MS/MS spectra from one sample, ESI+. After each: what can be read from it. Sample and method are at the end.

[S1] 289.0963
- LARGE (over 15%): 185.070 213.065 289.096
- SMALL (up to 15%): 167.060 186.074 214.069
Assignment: Tentatively Eudistomin y1, O=C(c1ccc(O)cc1)c1nccc2c1[nH]c1ccccc12 (C18H12N2O2, [M+H]+). Confidence 0.54. It comes off at 5.0 min.
Possible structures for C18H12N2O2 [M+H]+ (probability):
Eudistomin y1, O=C(c1ccc(O)cc1)c1nccc2c1[nH]c1ccccc12: 0.54
not listed: 0.46
Peak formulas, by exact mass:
185.070: C11H9N2O+
213.065: C12H9N2O2+
289.096: C18H13N2O2+ precursor

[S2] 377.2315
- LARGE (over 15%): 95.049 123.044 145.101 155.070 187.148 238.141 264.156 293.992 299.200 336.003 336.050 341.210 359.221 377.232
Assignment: Likely formula C22H32O5 ([M+H]+, ion C22H33O5+). Class: Prenol lipids. Confidence 0.91. It comes off at 5.2 min.
Peak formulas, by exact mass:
95.049: C6H7O+
123.044: C7H7O2+
145.101: C11H13+
155.070: C8H11O3+
187.148: C14H19+
299.200: C20H27O2+
341.210: C22H29O3+
359.221: C22H31O4+
377.232: C22H33O5+ precursor

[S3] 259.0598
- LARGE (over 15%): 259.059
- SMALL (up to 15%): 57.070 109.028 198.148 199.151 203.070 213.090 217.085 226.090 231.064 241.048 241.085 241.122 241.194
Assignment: Likely formula C14H10O5 ([M+H]+, ion C14H11O5+). It comes off at 5.2 min.

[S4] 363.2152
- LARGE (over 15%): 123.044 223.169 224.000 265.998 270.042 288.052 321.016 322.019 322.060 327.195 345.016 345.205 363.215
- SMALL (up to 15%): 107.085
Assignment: Ion formula C21H31O5+; adduct and structure open. This scan alone may not settle the call. It comes off at 5.4 min.

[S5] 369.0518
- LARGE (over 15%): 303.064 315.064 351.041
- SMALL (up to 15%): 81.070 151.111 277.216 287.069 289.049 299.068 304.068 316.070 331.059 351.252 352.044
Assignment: Likely formula C20H13ClO5 ([M+H]+, ion C20H14ClO5+). Confidence 0.74. It comes off at 5.0 min.
Possible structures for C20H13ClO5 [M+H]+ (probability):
Altertromin B, O=C1C=Cc2c3c4c(c(O)ccc4c4ccc(O)c1c24)C(O)C(Cl)C3O: 0.32
not listed: 0.68
Peak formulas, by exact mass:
303.064: C19H11O4+
315.064: C20H11O4+
351.041: C20H12ClO4+

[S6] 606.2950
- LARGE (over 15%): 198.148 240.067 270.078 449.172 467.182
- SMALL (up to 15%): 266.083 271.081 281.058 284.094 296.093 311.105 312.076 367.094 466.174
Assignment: Ranked ion formulas (unconfirmed): C37H40N3O5+ (score 0.11, explains 93%). It comes off at 5.1 min.

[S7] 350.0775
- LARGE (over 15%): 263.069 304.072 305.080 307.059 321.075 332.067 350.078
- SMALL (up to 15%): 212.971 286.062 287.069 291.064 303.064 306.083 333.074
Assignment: Likely metal adduct ion. Confidence 0.50. It comes off at 4.9 min.

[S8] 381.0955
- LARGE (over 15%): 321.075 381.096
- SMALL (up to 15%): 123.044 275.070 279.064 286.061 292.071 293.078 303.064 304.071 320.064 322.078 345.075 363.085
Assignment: Likely formula C21H16O7 ([M+H]+, ion C21H17O7+). Confidence 0.84. It comes off at 5.0 min.
Peak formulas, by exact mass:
123.044: C7H7O2+
275.070: C18H11O3+
279.064: C17H11O4+
292.071: C18H12O4+•
303.064: C19H11O4+
304.071: C19H12O4+•
321.075: C19H13O5+
345.075: C21H13O5+
363.085: C21H15O6+
381.096: C21H17O7+ precursor

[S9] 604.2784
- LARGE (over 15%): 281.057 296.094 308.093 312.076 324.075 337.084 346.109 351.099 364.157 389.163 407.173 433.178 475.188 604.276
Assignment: Ranked ion formulas (unconfirmed): C37H38N3O5+ (score 0.09, explains 96%). It comes off at 5.3 min.

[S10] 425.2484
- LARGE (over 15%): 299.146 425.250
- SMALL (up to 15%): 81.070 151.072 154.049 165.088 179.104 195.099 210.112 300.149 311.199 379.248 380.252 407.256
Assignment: Best ion formula, uncertain: C21H38NaO7+. This scan alone may not settle the call. Confidence 0.56. It comes off at 5.2 min.
Peak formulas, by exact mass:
81.070: C6H9+
151.072: C7H12NaO2+
165.088: C8H14NaO2+
179.104: C9H16NaO2+
195.099: C9H16NaO3+
299.146: C13H24NaO6+
425.250: C21H38NaO7+ precursor

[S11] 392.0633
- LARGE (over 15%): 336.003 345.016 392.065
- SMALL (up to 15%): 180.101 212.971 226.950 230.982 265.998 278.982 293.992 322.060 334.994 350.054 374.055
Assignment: Ranked ion formulas (unconfirmed): C14H20NO8P2+ (score 0.40, explains 94%). It comes off at 5.3 min.

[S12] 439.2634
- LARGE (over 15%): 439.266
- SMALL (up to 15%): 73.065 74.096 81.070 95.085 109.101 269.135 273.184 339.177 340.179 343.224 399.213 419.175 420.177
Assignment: By mass alone: 109.101 C8H13+, 95.085 C7H11+, 81.070 C6H9+, 74.096 C4H12N+, 73.065 C4H9O+. It comes off at 5.2 min.

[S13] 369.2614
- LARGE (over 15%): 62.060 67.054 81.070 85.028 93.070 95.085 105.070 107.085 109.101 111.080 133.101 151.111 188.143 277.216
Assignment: Ion formula C21H37O5+; adduct and structure open. This scan alone may not settle the call. Confidence 0.95. It comes off at 5.4 min.
Peak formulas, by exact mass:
67.054: C5H7+
81.070: C6H9+
85.028: C4H5O2+
93.070: C7H9+
95.085: C7H11+
105.070: C8H9+
107.085: C8H11+
109.101: C8H13+
111.080: C7H11O+
133.101: C10H13+
151.111: C10H15O+
277.216: C18H29O2+

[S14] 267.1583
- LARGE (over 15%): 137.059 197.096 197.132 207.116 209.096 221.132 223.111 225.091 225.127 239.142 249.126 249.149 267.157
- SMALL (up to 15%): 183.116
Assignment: Likely formula C15H22O4 ([M+H]+, ion C15H23O4+). It comes off at 5.4 min.

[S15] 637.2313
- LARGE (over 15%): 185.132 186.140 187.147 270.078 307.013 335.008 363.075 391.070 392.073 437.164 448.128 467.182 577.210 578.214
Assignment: Losses from the precursor: C2H4O2 to 577.210. It comes off at 4.9 min.

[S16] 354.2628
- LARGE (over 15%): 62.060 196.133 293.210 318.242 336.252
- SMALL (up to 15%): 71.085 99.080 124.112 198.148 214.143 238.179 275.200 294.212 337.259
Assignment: Tentatively the lipid NAE 18:3;O2 (C20H35NO4, [M+H]+). Confidence 0.79. It comes off at 5.3 min.
Peak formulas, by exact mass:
62.060: C2H8NO+
71.085: C5H11+
99.080: C6H11O+
124.112: C8H14N+
196.133: C11H18NO2+
198.148: C11H20NO2+
214.143: C11H20NO3+
238.179: C14H24NO2+
275.200: C18H27O2+
293.210: C18H29O3+
318.242: C20H32NO2+
336.252: C20H34NO3+
337.259: C20H35NO3+•

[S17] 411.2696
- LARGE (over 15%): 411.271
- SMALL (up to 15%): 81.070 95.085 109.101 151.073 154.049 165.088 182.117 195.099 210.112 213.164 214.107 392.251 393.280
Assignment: By mass alone: 154.049 C7H8NO3+, 109.101 C8H13+, 95.085 C7H11+, 81.070 C6H9+. It comes off at 5.0 min.

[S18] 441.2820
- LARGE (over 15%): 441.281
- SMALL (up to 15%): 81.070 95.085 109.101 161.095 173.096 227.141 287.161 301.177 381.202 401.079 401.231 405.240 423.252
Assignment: By mass alone: 109.101 C8H13+, 95.085 C7H11+, 81.070 C6H9+. It comes off at 5.1 min.

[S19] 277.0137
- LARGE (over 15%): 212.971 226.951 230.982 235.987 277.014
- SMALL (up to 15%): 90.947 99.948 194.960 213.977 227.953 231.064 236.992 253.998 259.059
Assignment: Likely inorganic or metal-containing ion. Confidence 0.80. It comes off at 5.1 min.

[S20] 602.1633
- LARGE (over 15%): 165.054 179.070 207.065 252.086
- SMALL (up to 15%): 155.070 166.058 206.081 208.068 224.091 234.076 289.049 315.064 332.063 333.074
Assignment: By mass alone: 155.070 C8H11O3+. It comes off at 5.2 min.

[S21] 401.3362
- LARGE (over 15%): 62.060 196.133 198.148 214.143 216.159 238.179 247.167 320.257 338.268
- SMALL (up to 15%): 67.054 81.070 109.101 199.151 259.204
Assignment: By mass alone: 109.101 C8H13+, 81.070 C6H9+, 67.054 C5H7+, 62.060 C2H8NO+. Ranked ion formulas (unconfirmed): C22H45N2O4+ (score 0.41, explains 70%). It comes off at 5.1 min.

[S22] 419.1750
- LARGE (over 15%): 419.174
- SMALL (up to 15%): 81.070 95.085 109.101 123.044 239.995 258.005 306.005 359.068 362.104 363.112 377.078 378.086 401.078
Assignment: Losses from the precursor: C4H8 to 363.112. By mass alone: 123.044 C7H7O2+, 109.101 C8H13+, 95.085 C7H11+, 81.070 C6H9+. It comes off at 5.1 min.

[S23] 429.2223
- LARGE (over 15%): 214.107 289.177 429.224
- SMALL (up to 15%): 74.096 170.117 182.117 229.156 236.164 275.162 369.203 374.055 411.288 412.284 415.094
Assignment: Ion formula C23H34NaO6+; adduct and structure open. This scan alone may not settle the call. It comes off at 5.4 min.

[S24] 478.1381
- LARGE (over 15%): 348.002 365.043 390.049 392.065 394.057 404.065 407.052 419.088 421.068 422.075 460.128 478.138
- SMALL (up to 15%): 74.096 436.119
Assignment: Losses from the precursor: H2O to 460.128, C4H8 to 422.075. By mass alone: 74.096 C4H12N+. It comes off at 5.2 min.

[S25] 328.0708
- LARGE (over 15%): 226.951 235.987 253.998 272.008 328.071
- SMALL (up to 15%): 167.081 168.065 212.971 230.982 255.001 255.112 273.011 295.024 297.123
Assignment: Reads as iron adduct ion (FeC12H20N2O5+). Confidence 0.50. It comes off at 5.2 min.

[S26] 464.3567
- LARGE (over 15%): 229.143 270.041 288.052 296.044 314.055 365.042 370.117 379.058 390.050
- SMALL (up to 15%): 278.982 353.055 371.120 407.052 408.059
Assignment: Unassigned. It comes off at 5.0 min.

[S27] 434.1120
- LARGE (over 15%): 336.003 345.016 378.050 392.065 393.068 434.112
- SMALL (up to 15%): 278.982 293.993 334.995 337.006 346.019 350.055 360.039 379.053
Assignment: Losses from the precursor: C3H6 to 392.065, C4H8 to 378.050. It comes off at 5.3 min.

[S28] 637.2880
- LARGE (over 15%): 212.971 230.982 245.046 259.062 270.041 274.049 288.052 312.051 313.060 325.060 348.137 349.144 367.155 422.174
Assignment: Ranked ion formulas (unconfirmed): C30H45N4O9S+ (score 0.12, explains 100%). It comes off at 5.3 min.

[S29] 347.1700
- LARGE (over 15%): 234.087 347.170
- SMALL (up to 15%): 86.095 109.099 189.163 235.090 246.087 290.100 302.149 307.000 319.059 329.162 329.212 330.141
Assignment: Losses from the precursor: CH3NO to 302.149. Ranked ion formulas (unconfirmed): C17H23N4O4+ (score 0.85, explains 56%). The first would be C17H22N4O4 as [M+H]+. If C17H23N4O4+: fragment formulas: 302.149 C16H20N3O3+, 246.087 C12H12N3O3+, 234.087 C11H12N3O3+, 189.163 C14H21+. It comes off at 4.9 min.

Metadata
Mass spectrometer: Q Exactive
Run type: standard
Extract: ethyl acetate
Method: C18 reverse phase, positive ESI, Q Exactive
Material: altertoxin II
Title: Chemical and Genetic Fungal Diversity
Keywords: LCMS, ALTERNARIA
